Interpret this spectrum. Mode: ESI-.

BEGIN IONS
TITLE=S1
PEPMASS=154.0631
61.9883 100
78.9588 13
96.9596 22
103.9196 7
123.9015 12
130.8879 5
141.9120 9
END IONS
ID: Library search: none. Tentative formulas, best first: C4H13NO3P-, score 0.32.
